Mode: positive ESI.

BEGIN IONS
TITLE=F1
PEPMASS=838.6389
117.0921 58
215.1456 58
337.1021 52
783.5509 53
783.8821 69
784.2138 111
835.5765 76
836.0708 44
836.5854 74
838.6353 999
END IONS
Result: Best ion formula, uncertain: C46H89NNaO10+. Another ion of the same compound would help confirm this. Elutes at 593 s.

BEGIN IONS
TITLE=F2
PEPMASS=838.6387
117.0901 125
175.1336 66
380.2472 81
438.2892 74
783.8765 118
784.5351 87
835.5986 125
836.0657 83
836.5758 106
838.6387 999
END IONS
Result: Best ion formula, uncertain: C46H89NNaO10+. Another ion of the same compound would help confirm this. Elutes at 595 s.

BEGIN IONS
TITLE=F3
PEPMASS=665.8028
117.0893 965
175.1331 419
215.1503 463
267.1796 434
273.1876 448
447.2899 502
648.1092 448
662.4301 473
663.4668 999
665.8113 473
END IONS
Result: Likely inorganic or metal-containing ion. This scan alone may not settle the call. (p = 0.78). Elutes at 596 s.

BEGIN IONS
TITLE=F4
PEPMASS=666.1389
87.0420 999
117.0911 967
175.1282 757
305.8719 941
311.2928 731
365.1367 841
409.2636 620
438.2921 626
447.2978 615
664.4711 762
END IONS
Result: Likely inorganic or metal-containing ion. This scan alone may not settle the call. (p = 0.78). Elutes at 597 s.

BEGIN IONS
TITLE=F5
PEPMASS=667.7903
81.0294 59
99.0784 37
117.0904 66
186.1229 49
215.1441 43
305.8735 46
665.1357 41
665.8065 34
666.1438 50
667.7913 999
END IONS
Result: Likely inorganic or metal-containing ion. This scan alone may not settle the call. (p = 0.78). Elutes at 597 s.

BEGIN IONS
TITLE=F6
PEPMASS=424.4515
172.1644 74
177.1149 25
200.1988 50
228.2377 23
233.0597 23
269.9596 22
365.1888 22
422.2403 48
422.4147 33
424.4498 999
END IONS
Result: Best ion formula, uncertain: C28H58NO+. This scan alone may not settle the call. Elutes at 598 s.

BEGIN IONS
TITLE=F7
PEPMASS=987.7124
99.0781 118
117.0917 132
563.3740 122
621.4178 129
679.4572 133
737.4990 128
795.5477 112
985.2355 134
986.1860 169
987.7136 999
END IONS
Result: Low-mass fragments fit 117.0917 C6H13O2+. No confident formula. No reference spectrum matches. Elutes at 599 s.

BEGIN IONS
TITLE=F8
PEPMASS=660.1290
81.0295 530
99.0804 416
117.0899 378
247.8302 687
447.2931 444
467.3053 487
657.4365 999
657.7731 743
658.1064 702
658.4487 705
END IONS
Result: No confident formula. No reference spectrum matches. Elutes at 599 s.

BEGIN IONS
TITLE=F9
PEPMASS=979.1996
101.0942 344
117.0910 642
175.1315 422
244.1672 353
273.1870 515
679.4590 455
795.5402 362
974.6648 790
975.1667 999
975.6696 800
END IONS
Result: Low-mass fragments fit 117.0910 C6H13O2+. No confident formula. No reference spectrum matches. Elutes at 602 s.

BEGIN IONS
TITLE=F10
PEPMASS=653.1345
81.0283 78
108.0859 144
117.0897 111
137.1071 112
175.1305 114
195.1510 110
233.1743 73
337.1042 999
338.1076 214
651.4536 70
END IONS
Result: Low-mass fragments fit 137.1071 C8H13N2+. No confident formula. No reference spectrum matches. Elutes at 603 s.

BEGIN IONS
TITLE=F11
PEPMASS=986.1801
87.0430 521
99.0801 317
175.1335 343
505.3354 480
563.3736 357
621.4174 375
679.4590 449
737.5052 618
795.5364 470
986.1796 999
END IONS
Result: Low-mass fragments fit 87.0430 C4H7O2+. No confident formula. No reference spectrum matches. Elutes at 605 s.

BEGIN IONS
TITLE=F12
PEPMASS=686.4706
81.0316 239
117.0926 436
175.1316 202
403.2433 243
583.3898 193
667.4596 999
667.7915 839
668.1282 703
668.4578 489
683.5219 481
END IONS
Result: Best ion formula, uncertain: C34H64N5O9+. This scan alone may not settle the call. Elutes at 606 s.

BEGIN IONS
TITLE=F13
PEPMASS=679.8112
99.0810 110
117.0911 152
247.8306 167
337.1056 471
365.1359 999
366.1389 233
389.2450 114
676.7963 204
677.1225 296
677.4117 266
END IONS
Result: Low-mass fragments fit 117.0911 C6H13O2+, 99.0810 C6H11O+. No confident formula. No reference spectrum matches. Elutes at 615 s.

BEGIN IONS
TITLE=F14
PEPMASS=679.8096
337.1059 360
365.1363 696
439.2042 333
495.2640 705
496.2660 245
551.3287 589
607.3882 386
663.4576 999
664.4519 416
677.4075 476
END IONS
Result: No confident formula. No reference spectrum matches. Elutes at 616 s.

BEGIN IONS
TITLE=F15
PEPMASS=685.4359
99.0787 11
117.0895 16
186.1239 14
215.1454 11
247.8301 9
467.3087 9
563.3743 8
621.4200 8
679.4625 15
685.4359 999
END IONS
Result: Best ion formula, uncertain: C42H63NaO4P+. Another ion of the same compound would help confirm this. Elutes at 617 s.

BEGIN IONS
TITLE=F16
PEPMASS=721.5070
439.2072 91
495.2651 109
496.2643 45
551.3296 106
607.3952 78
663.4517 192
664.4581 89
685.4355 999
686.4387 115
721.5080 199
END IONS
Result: Best ion formula, uncertain: C44H70N2O4P+. Another ion of the same compound would help confirm this. Some main peaks are unassigned, so the spectrum may be mixed. Elutes at 617 s.

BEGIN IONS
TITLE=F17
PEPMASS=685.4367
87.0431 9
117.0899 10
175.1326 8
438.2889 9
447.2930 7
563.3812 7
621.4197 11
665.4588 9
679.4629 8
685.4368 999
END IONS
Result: Best ion formula, uncertain: C42H63NaO4P+. Another ion of the same compound would help confirm this. Elutes at 618 s.

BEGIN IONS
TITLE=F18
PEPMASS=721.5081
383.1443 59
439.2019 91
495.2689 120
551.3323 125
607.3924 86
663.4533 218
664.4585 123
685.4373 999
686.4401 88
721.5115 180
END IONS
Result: Best ion formula, uncertain: C44H70N2O4P+. Another ion of the same compound would help confirm this. Some main peaks are unassigned, so the spectrum may be mixed. Elutes at 618 s.

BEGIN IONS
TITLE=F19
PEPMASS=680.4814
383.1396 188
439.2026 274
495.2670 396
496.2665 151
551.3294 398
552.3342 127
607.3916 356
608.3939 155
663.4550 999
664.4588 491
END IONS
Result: [M+NH4]+ of C42H63O4P, probably Tris(2,4-di-tert-butylphenyl)phosphate, CC(C)(C)c1ccc(OP(=O)(Oc2ccc(C(C)(C)C)cc2C(C)(C)C)Oc2ccc(C(C)(C)C)cc2C(C)(C)C)c(C(C)(C)C)c1. (p = 0.75). Elutes at 618 s.
Candidates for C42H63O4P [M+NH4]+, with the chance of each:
  Tris(2,4-di-tert-butylphenyl)phosphate, CC(C)(C)c1ccc(OP(=O)(Oc2ccc(C(C)(C)C)cc2C(C)(C)C)Oc2ccc(C(C)(C)C)cc2C(C)(C)C)c(C(C)(C)C)c1, p=0.75
  something else, p=0.25
Peak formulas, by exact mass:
  663.4550 C42H64O4P+
  607.3916 C38H56O4P+
  551.3294 C34H48O4P+
  495.2670 C30H40O4P+
  439.2026 C26H32O4P+
  383.1396 C22H24O4P+

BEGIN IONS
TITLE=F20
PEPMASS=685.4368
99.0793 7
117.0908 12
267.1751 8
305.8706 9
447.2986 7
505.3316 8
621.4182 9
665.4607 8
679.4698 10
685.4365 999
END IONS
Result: Best ion formula, uncertain: C42H63NaO4P+. Another ion of the same compound would help confirm this. Elutes at 618 s.

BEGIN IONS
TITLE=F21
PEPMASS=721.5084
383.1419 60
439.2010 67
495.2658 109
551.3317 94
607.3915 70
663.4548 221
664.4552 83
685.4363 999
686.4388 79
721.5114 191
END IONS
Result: Best ion formula, uncertain: C44H70N2O4P+. Another ion of the same compound would help confirm this. Some main peaks are unassigned, so the spectrum may be mixed. Elutes at 619 s.

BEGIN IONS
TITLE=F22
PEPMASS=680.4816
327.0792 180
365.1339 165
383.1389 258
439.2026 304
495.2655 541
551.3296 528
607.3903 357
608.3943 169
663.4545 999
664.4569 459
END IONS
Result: [M+NH4]+ of C42H63O4P, probably Tris(2,4-di-tert-butylphenyl)phosphate, CC(C)(C)c1ccc(OP(=O)(Oc2ccc(C(C)(C)C)cc2C(C)(C)C)Oc2ccc(C(C)(C)C)cc2C(C)(C)C)c(C(C)(C)C)c1. Class: Organic phosphoric acids and derivatives. (p = 0.75). Elutes at 619 s.
Candidates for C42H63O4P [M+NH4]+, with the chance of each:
  Tris(2,4-di-tert-butylphenyl)phosphate, CC(C)(C)c1ccc(OP(=O)(Oc2ccc(C(C)(C)C)cc2C(C)(C)C)Oc2ccc(C(C)(C)C)cc2C(C)(C)C)c(C(C)(C)C)c1, p=0.75
  something else, p=0.25
Peak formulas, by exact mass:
  663.4545 C42H64O4P+
  607.3903 C38H56O4P+
  551.3296 C34H48O4P+
  495.2655 C30H40O4P+
  439.2026 C26H32O4P+
  383.1389 C22H24O4P+

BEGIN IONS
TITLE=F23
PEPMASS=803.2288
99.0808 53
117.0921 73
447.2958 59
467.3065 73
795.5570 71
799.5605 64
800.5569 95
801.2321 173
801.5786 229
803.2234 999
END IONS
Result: Low-mass fragments fit 99.0808 C6H11O+. No confident formula. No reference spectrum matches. Elutes at 625 s.

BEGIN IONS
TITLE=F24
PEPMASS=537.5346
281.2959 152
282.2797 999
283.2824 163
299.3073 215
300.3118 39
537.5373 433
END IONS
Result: [M+H]+ of C34H68N2O2; probably N-[2-(hexadecanoylamino)ethyl]hexadecanamide, CCCCCCCCCCCCCCCC(=O)NCCNC(=O)CCCCCCCCCCCCCCC or a near isomer. Class: Fatty Acyls. (p = 0.70). Elutes at 627 s.
Candidates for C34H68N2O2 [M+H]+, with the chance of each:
  N-[2-(hexadecanoylamino)ethyl]hexadecanamide, CCCCCCCCCCCCCCCC(=O)NCCNC(=O)CCCCCCCCCCCCCCC, p=0.70
  2-hexyl-N-[2-(2-hexyldecanoylamino)ethyl]decanamide, CCCCCCCCC(CCCCCC)C(=O)NCCNC(=O)C(CCCCCC)CCCCCCCC, p=0.04
  something else, p=0.26
Peak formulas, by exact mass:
  537.5373 C34H69N2O2+ (precursor)
  282.2797 C18H36NO+
  281.2959 C18H37N2+

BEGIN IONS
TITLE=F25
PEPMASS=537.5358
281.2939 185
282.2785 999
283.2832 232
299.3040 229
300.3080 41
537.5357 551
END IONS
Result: [M+H]+ of C34H68N2O2; a weak lead is N-[2-(hexadecanoylamino)ethyl]hexadecanamide, CCCCCCCCCCCCCCCC(=O)NCCNC(=O)CCCCCCCCCCCCCCC or something close to it. Class: Fatty Acyls. (p = 0.68). Elutes at 627 s.
Candidates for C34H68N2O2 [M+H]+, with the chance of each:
  N-[2-(hexadecanoylamino)ethyl]hexadecanamide, CCCCCCCCCCCCCCCC(=O)NCCNC(=O)CCCCCCCCCCCCCCC, p=0.68
  something else, p=0.32
Peak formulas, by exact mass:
  537.5357 C34H69N2O2+ (precursor)
  299.3040 C18H39N2O+
  282.2785 C18H36NO+
  281.2939 C18H37N2+

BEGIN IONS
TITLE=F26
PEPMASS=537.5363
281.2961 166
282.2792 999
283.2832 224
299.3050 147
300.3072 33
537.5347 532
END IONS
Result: [M+H]+ of C34H68N2O2; a weak lead is N-[2-(hexadecanoylamino)ethyl]hexadecanamide, CCCCCCCCCCCCCCCC(=O)NCCNC(=O)CCCCCCCCCCCCCCC or something close to it. Class: Fatty Acyls. (p = 0.68). Elutes at 628 s.
Candidates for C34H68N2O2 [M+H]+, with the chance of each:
  N-[2-(hexadecanoylamino)ethyl]hexadecanamide, CCCCCCCCCCCCCCCC(=O)NCCNC(=O)CCCCCCCCCCCCCCC, p=0.68
  something else, p=0.32
Peak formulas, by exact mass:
  537.5347 C34H69N2O2+ (precursor)
  299.3050 C18H39N2O+
  282.2792 C18H36NO+
  281.2961 C18H37N2+

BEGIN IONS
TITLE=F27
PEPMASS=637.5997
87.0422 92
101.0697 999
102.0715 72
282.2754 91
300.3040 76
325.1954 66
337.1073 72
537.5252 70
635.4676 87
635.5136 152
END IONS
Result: Likely inorganic or metal-containing ion. This scan alone may not settle the call. (p = 0.78). Elutes at 630 s.

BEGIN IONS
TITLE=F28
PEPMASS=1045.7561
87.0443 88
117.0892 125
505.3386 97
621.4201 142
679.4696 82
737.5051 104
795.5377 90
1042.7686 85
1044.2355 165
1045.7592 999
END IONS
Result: Low-mass fragments fit 87.0443 C4H7O2+. No confident formula. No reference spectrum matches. Elutes at 635 s.

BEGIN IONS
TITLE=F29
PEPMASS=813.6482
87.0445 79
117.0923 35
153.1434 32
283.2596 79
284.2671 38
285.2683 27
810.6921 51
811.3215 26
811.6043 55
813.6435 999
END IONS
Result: Low-mass fragments fit 87.0445 C4H7O2+. No confident formula. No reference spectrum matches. Elutes at 635 s.

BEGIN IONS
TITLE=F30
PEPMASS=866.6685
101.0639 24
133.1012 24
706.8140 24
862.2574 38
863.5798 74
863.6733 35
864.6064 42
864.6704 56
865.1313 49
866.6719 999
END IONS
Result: Best ion formula, uncertain: C48H93NNaO10+. Another ion of the same compound would help confirm this. Elutes at 638 s.

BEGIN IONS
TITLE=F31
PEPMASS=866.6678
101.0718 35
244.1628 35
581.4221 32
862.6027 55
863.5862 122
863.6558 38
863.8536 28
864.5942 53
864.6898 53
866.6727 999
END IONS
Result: Best ion formula, uncertain: C48H93NNaO10+. Another ion of the same compound would help confirm this. Elutes at 639 s.

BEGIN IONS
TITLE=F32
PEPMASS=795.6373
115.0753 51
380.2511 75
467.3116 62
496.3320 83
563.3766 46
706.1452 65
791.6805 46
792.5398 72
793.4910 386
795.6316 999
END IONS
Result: Low-mass fragments fit 115.0753 C6H11O2+. No confident formula. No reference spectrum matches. Elutes at 641 s.

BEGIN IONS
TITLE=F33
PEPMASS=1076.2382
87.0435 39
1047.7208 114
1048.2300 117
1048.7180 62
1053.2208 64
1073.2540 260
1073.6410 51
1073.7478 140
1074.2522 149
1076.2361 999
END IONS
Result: Low-mass fragments fit 87.0435 C4H7O2+. No confident formula. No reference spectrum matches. Elutes at 642 s.

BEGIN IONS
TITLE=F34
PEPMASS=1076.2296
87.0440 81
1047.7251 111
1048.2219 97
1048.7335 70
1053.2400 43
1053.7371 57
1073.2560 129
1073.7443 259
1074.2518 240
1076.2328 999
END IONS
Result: Low-mass fragments fit 87.0440 C4H7O2+. No confident formula. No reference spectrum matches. Elutes at 644 s.

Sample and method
Source: Homo sapiens
MS platform: maXis
Sample: material: feces
Project: Danone fermentation study
Keywords: fecal, fermentation, fermented foods
Repository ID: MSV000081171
